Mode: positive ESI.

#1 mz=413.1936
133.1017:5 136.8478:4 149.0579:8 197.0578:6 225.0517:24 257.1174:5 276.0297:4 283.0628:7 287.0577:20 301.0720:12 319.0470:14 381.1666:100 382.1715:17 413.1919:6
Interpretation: Low-mass fragments fit 133.1017 C10H13+. Formula: undetermined. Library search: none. Observed at 4.4 min.

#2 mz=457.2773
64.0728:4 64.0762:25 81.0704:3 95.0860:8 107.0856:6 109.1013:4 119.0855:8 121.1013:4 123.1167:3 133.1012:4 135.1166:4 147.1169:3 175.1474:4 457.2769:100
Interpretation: Low-mass fragments fit 147.1169 C11H15+, 135.1166 C10H15+, 133.1012 C10H13+, 123.1167 C9H15+, 119.0855 C9H11+, 109.1013 C8H13+, 107.0856 C8H11+, 95.0860 C7H11+, 81.0704 C6H9+. Formula: undetermined. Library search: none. Observed at 4.5 min.

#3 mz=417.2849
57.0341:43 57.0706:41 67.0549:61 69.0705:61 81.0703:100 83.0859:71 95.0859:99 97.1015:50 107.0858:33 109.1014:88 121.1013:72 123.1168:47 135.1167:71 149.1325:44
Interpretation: Low-mass fragments fit 149.1325 C11H17+, 135.1167 C10H15+, 123.1168 C9H15+, 109.1014 C8H13+, 107.0858 C8H11+, 97.1015 C7H13+, 95.0859 C7H11+, 83.0859 C6H11+, 81.0703 C6H9+, 69.0705 C5H9+, 67.0549 C5H7+, 57.0706 C4H9+, 57.0341 C3H5O+. Formula: undetermined. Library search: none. Observed at 4.5 min.

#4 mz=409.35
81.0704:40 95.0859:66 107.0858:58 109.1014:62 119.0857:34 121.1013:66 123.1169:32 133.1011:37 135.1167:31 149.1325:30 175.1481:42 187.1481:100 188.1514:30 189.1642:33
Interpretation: Low-mass fragments fit 149.1325 C11H17+, 135.1167 C10H15+, 133.1011 C10H13+, 123.1169 C9H15+, 119.0857 C9H11+, 109.1014 C8H13+, 107.0858 C8H11+, 95.0859 C7H11+, 81.0704 C6H9+. Formula: undetermined. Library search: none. Observed at 4.5 min.

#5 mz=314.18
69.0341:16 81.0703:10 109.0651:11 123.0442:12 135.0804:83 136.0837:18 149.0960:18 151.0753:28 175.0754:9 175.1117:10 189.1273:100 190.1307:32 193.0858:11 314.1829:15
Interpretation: Low-mass fragments fit 135.0804 C9H11O+, 123.0442 C7H7O2+, 109.0651 C7H9O+, 81.0703 C6H9+, 69.0341 C4H5O+. Formula: undetermined. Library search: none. Observed at 4.6 min.

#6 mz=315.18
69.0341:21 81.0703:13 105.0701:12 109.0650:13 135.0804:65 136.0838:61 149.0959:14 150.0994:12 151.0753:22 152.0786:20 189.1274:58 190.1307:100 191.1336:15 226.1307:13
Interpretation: Low-mass fragments fit 135.0804 C9H11O+, 109.0650 C7H9O+, 105.0701 C8H9+, 81.0703 C6H9+, 69.0341 C4H5O+. Formula: undetermined. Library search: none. Observed at 4.6 min.

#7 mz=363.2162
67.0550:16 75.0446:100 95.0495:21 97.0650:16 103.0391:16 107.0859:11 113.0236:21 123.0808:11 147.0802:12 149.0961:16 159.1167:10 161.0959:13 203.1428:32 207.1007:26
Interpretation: Low-mass fragments fit 159.1167 C12H15+, 149.0961 C10H13O+, 123.0808 C8H11O+, 113.0236 C5H5O3+, 107.0859 C8H11+, 103.0391 C4H7O3+, 97.0650 C6H9O+, 95.0495 C6H7O+, 75.0446 C3H7O2+, 67.0550 C5H7+. Formula: undetermined. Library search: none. Observed at 4.6 min.

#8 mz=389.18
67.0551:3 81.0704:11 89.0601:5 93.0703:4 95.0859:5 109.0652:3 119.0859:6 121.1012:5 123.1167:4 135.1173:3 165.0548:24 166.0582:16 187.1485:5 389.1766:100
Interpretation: Low-mass fragments fit 135.1173 C10H15+, 123.1167 C9H15+, 119.0859 C9H11+, 109.0652 C7H9O+, 95.0859 C7H11+, 93.0703 C7H9+, 89.0601 C4H9O2+, 81.0704 C6H9+. Formula: undetermined. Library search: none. Observed at 4.6 min.

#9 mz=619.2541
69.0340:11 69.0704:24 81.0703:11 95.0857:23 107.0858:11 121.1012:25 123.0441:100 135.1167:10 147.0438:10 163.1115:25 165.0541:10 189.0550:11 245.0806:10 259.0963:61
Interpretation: Low-mass fragments fit 135.1167 C10H15+, 123.0441 C7H7O2+, 107.0858 C8H11+, 95.0857 C7H11+, 81.0703 C6H9+, 69.0704 C5H9+, 69.0340 C4H5O+. Formula: undetermined. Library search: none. Observed at 4.6 min.

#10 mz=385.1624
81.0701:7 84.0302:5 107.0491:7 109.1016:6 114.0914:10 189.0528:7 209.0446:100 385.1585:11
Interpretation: Low-mass fragments fit 114.0914 C6H12NO+, 109.1016 C8H13+, 107.0491 C7H7O+, 81.0701 C6H9+. Formula: undetermined. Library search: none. Observed at 4.7 min.

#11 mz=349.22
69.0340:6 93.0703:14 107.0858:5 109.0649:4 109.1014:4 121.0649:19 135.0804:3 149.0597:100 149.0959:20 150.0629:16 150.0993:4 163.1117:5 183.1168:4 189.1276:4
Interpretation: C20H30NO4+; most likely C20H26O4 as [M+NH4]+. No structure assigned. The selected precursor is its M+1 isotope peak. Observed at 4.7 min.

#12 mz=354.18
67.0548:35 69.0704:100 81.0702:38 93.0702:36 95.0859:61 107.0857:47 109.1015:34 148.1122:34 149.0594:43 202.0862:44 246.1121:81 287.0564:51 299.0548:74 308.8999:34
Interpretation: Low-mass fragments fit 148.1122 C10H14N+, 109.1015 C8H13+, 107.0857 C8H11+, 95.0859 C7H11+, 93.0702 C7H9+, 81.0702 C6H9+, 69.0704 C5H9+, 67.0548 C5H7+. Formula: undetermined. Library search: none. Observed at 4.7 min.

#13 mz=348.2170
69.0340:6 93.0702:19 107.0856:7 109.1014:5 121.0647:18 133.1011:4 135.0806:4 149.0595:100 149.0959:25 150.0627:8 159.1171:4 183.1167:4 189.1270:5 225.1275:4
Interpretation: Low-mass fragments fit 121.0647 C8H9O+, 109.1014 C8H13+, 107.0856 C8H11+, 93.0702 C7H9+, 69.0340 C4H5O+. Formula: undetermined. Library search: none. Observed at 4.7 min.

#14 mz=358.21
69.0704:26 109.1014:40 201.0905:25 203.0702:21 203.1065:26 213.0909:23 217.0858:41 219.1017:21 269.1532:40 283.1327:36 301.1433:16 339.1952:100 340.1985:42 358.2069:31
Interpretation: Ion formula C22H29O4+; adduct and structure open. The selected precursor is its M+1 isotope peak. Observed at 4.8 min.

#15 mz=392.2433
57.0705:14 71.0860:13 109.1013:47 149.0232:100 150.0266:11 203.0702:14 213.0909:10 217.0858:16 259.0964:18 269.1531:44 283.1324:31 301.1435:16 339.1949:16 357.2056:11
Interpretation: Low-mass fragments fit 109.1013 C8H13+, 71.0860 C5H11+, 57.0705 C4H9+. Formula: undetermined. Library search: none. Observed at 4.8 min.

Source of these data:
Sample origin: Euphorbiaceae
MS platform: Q-Exactive Plus
Preparation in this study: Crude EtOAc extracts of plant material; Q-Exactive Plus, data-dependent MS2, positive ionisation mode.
Material: plant crude extract
Setting: New Caledonia
Extract: ethyl acetate
Method: Q-Exactive Plus, ddMS2, positive mode
Data set: New Caledonian Euphorbiaceae part1
Accession: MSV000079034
